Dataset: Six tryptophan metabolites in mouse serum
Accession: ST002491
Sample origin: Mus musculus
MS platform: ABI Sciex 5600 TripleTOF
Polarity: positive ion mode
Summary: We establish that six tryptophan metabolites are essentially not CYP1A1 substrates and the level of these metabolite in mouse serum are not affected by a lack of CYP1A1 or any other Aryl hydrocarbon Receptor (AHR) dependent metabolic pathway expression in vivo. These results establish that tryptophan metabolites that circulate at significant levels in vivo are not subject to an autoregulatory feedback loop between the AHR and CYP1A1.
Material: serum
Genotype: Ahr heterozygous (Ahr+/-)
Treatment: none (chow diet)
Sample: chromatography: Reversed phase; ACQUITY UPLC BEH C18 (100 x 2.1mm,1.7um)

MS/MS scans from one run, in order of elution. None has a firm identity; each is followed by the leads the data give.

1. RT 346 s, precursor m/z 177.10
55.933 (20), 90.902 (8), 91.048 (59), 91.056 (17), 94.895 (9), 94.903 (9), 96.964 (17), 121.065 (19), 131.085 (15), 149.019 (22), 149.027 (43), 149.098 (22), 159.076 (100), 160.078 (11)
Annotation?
Small ions: 131.085 C10H11+.

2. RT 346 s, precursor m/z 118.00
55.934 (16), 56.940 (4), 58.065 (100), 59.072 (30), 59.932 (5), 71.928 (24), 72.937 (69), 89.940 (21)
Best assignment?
Reads as inorganic or metal-containing ion. Confidence 0.80.

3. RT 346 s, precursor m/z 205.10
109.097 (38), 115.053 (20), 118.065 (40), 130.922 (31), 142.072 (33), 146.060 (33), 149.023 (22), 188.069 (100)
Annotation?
Reads as inorganic or metal-containing ion. A better scan would help confirm this. Confidence 0.78.

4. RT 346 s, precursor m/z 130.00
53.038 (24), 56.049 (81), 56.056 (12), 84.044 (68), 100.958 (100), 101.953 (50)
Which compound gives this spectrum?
Reads as inorganic or metal-containing ion. A better scan would help confirm this. Confidence 0.78.

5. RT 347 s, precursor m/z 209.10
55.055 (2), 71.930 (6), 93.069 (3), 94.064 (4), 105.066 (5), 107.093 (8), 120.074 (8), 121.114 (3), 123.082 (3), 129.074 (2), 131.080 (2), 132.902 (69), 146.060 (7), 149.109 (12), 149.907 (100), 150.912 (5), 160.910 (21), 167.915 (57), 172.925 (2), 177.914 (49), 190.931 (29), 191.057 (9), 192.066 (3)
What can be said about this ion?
Reads as inorganic or metal-containing ion. A better scan would help confirm this. Confidence 0.78.

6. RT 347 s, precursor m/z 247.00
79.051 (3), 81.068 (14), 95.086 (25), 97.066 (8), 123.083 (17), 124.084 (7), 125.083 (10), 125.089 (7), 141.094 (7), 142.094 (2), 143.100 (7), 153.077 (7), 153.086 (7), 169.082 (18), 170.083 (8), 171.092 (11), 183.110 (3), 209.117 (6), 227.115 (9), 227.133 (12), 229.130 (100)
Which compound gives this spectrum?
Reads as inorganic or metal-containing ion. A better scan would help confirm this. Confidence 0.78.

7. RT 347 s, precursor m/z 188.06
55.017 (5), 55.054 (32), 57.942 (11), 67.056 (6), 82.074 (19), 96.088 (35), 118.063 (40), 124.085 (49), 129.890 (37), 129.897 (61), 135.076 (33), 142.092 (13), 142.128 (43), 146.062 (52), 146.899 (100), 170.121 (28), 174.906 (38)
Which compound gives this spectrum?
Reads as inorganic or metal-containing ion. A better scan would help confirm this. Confidence 0.78.

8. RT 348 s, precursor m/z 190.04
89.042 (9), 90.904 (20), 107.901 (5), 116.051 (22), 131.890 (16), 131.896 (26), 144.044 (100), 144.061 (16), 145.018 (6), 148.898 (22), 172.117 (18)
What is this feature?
Reads as inorganic or metal-containing ion. A better scan would help confirm this. Confidence 0.78.

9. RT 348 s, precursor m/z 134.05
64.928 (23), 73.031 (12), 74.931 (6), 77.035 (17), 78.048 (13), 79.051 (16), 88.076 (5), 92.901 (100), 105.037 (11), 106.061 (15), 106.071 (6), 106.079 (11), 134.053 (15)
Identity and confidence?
Reads as inorganic or metal-containing ion. A better scan would help confirm this. Confidence 0.78.

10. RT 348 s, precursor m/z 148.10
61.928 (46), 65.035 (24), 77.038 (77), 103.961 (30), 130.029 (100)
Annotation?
Reads as inorganic or metal-containing ion. A better scan would help confirm this. Confidence 0.78.

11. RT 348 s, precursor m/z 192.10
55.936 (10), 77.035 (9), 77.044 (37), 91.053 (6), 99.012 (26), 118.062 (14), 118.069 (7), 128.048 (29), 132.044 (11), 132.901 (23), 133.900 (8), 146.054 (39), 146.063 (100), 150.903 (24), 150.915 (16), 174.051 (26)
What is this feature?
Reads as inorganic or metal-containing ion. A better scan would help confirm this. Confidence 0.78.

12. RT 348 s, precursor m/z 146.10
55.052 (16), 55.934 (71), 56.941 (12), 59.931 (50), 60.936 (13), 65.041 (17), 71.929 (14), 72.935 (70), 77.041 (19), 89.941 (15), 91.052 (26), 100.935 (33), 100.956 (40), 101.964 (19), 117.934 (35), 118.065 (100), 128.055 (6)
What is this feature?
Reads as inorganic or metal-containing ion. A better scan would help confirm this. Confidence 0.78.

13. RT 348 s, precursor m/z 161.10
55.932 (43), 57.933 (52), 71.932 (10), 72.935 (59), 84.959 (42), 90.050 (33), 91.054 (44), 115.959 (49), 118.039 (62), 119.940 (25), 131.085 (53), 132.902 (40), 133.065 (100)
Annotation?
Reads as inorganic or metal-containing ion. A better scan would help confirm this. Confidence 0.78.

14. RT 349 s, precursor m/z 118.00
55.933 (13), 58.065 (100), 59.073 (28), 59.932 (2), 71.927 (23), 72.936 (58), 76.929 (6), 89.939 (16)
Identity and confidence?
Reads as inorganic or metal-containing ion. Confidence 0.80.

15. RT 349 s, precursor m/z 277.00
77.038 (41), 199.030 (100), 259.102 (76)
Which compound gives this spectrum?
Reads as inorganic or metal-containing ion. A better scan would help confirm this. Confidence 0.78.

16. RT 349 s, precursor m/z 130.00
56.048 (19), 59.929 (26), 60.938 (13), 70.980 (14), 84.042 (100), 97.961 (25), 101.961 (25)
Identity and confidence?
Reads as inorganic or metal-containing ion. Confidence 0.80.
